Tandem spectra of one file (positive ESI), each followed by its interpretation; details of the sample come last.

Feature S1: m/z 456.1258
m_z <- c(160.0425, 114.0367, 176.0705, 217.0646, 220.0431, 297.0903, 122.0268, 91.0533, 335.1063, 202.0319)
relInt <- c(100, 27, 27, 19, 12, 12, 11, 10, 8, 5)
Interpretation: [M+H]+ of C19H25N3O6S2; a weak lead is benzylpenicilloyl-cysteine, CC1(C)SC(C(NC(=O)Cc2ccccc2)C(=O)NC(CS)C(=O)O)NC1C(=O)O or something close to it. Likely class: Carboxylic acids and derivatives. Confidence 0.59. Retention 5.9 min.
Assigned peaks: m/z 91.0533 C7H7+ | m/z 114.0367 C5H8NS+ | m/z 122.0268 C3H8NO2S+ | m/z 160.0425 C6H10NO2S+ | m/z 217.0646 C11H11N3S+• | m/z 297.0903 C16H15N3OS+• | m/z 335.1063 C13H23N2O4S2+
Candidates for C19H25N3O6S2 [M+H]+, with the chance of each: benzylpenicilloyl-cysteine, CC1(C)SC(C(NC(=O)Cc2ccccc2)C(=O)NC(CS)C(=O)O)NC1C(=O)O: 0.59 | other: 0.41

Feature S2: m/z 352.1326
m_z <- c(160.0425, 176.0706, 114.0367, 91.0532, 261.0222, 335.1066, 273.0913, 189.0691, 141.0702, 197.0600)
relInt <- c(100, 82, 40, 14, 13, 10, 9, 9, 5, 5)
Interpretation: [M+NH4]+ of C16H18N2O4S; a weak lead is Penicillin G, CC1(C)SC2C(NC(=O)Cc3ccccc3)C(=O)N2C1C(=O)O or something close to it. This scan alone may not settle the call. Confidence 0.56. Retention 6.1 min.
Assigned peaks: m/z 91.0532 C7H7+ | m/z 114.0367 C5H8NS+ | m/z 160.0425 C6H10NO2S+ | m/z 189.0691 C15H9+
Candidates, with the chance of each: Penicillin G, CC1(C)SC2C(NC(=O)Cc3ccccc3)C(=O)N2C1C(=O)O as [M+NH4]+: 0.56 | Epicillin, CC1(C)SC2C(NC(=O)C(N)C3=CCC=CC3)C(=O)N2C1C(=O)O as [M+H]+: 0.07 | other: 0.37

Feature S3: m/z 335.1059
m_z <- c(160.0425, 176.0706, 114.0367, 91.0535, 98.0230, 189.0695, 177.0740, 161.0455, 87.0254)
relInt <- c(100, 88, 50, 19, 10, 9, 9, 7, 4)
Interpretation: Ion formula probably C16H19N2O4S+. This scan alone may not settle the call. Confidence 0.87. Retention 6.8 min.
Assigned peaks: m/z 87.0254 C4H7S+ | m/z 91.0535 C7H7+ | m/z 98.0230 C4H4NO2+ | m/z 114.0367 C5H8NS+ | m/z 160.0425 C6H10NO2S+ | m/z 189.0695 C15H9+

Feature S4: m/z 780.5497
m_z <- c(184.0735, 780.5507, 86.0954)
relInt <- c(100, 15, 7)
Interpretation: C44H79NO8P+; most likely C44H78NO8P as [M+H]+. No structure assigned. Likely class: Glycerophospholipids. This scan alone may not settle the call. Confidence 0.87. Retention 17.3 min.
Assigned peaks: m/z 86.0954 C5H12N+ | m/z 780.5507 C44H79NO8P+ (precursor)

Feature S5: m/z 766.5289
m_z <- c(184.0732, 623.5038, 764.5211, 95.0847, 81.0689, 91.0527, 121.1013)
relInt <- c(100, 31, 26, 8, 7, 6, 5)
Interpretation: Fragments with one fitting formula: 95.0847 C7H11+, 81.0689 C6H9+. No formula scored well. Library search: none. Retention 20.4 min.

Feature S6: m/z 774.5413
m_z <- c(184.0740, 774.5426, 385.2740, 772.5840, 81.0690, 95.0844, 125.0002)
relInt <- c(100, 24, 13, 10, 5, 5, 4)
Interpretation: Ion formula probably C45H77NO7P+. Retention 21.8 min.
Assigned peaks: m/z 81.0690 C6H9+ | m/z 95.0844 C7H11+ | m/z 385.2740 C28H35N+• | m/z 774.5426 C45H77NO7P+ (precursor)

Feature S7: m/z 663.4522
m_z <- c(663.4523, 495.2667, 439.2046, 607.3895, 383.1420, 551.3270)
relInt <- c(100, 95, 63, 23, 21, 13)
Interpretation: The ion is C42H64O4P+. This scan alone may not settle the call. Retention 22.2 min.

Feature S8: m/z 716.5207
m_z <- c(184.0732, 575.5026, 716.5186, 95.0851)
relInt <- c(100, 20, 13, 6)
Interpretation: The ion is C39H75NO8P+. This scan alone may not settle the call. Retention 22.6 min.

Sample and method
Organism or sample type: Mus musculus
Acquired on: impact II
Study design: Murine airway epithelial LA-4 cells and RAW264.7 macrophages were exposed to Burkholderia thailandensis at two multiplicities of infection and sampled at several times after exposure. Cell extracts and conditioned media were profiled by LC-MS/MS, alongside bacterial monocultures and unexposed cells.
Preparation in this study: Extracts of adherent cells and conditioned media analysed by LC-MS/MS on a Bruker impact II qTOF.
Run details: strain: RAW264.7; time: 3 h post exposure; material: cells; treatment: unexposed control
Study: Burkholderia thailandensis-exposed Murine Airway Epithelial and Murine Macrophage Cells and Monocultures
